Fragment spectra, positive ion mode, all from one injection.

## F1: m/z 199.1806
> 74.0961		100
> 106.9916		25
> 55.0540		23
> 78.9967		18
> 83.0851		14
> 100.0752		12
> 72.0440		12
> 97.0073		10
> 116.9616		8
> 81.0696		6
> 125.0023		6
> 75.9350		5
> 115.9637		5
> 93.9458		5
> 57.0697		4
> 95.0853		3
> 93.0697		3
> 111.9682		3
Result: C11H23N2O+; most likely C11H22N2O as [M+H]+. No structure assigned. RT 7.3 min.
Possible structures for C11H22N2O [M+H]+ (probability): 3-cyclohexyl-1,1-diethylurea, CCN(CC)C(=O)NC1CCCCC1 20%; other 80%
Annotated peaks: 55.0540: C4H7+; 72.0440: C3H6NO+; 74.0961: C4H12N+; 81.0696: C6H9+; 83.0851: C6H11+; 100.0752: C5H10NO+ (C6H13N lost)

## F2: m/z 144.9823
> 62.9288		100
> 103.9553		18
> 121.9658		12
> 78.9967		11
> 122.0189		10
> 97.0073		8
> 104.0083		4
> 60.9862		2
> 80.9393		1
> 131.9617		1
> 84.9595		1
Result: Likely inorganic or metal-containing ion. RT 7.8 min.

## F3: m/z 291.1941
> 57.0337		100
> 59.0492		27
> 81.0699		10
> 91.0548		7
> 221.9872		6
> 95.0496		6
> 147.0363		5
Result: No annotation. RT 7.9 min.

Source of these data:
Method: Orbitrap ID-X, LC-MS/MS
Run type: blank
Title: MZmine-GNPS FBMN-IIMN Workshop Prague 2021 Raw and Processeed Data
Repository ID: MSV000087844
